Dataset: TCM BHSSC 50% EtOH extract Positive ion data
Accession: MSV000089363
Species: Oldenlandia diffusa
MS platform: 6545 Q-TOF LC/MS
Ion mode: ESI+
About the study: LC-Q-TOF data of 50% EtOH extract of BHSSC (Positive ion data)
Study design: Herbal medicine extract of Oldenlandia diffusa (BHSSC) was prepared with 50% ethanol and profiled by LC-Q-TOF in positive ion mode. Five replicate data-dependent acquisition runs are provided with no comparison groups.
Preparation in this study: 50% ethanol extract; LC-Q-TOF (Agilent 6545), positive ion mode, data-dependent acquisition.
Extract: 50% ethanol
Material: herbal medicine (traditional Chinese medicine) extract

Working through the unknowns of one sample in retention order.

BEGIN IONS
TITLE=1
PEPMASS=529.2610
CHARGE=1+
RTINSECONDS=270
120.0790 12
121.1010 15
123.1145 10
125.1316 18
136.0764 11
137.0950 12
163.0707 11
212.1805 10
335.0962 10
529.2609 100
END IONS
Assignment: By mass alone: 136.0764 C8H10NO+, 125.1316 C9H17+, 121.1010 C9H13+. No confident formula. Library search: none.

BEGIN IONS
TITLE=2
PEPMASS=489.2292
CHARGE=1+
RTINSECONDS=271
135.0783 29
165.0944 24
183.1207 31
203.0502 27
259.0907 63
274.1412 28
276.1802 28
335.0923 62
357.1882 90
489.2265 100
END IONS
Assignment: Losses from the precursor: C5H8O4 to 357.1882. No confident formula. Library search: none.

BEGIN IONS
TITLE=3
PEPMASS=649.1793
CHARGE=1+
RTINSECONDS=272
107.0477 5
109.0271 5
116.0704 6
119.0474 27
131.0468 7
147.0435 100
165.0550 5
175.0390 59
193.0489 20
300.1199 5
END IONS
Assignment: Best ion formula, uncertain: C30H33O16+.
Annotated peaks: 107.0477 C7H7O+; 109.0271 C6H5O2+; 119.0474 C8H7O+; 147.0435 C9H7O2+; 165.0550 C9H9O3+; 175.0390 C10H7O3+; 193.0489 C10H9O4+

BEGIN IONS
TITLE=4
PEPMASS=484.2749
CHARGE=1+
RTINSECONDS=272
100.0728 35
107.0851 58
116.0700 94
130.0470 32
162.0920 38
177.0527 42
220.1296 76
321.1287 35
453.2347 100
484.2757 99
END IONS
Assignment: By mass alone: 116.0700 C5H10NO2+, 107.0851 C8H11+. No confident formula. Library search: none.

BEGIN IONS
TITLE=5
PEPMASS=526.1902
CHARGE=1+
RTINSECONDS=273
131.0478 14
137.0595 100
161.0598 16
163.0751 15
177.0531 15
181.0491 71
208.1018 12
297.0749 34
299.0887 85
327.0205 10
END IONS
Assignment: Best ion formula, uncertain: C24H32NO12+.
Annotated peaks: 131.0478 C9H7O+; 137.0595 C8H9O2+; 161.0598 C10H9O2+; 163.0751 C10H11O2+; 177.0531 C10H9O3+; 181.0491 C9H9O4+; 299.0887 C17H15O5+
Structure candidates for C24H28O12 [M+NH4]+, most likely first: Pomegralignan, COc1cc(C2Oc3c(OC)cc(C(=O)OC4OC(CO)C(O)C(O)C4O)cc3C2CO)ccc1O: 0.10; something else: 0.90

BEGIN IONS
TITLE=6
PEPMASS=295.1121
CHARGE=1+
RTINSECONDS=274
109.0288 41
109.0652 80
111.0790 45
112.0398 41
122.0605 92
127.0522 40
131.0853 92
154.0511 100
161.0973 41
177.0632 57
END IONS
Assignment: By mass alone: 131.0853 C10H11+, 122.0605 C7H8NO+, 112.0398 C5H6NO2+, 109.0652 C7H9O+. No confident formula. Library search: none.

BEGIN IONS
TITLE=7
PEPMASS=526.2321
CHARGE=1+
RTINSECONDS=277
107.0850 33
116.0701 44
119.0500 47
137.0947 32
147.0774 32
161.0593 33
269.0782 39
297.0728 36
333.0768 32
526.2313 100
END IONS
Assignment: By mass alone: 116.0701 C5H10NO2+, 107.0850 C8H11+. No confident formula. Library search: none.

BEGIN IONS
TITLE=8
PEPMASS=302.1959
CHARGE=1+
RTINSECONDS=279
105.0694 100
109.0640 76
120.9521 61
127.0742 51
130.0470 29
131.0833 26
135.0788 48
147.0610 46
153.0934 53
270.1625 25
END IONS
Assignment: Best ion formula, uncertain: C15H28NO5+.
Annotated peaks: 105.0694 C8H9+; 109.0640 C7H9O+; 127.0742 C7H11O2+; 135.0788 C9H11O+
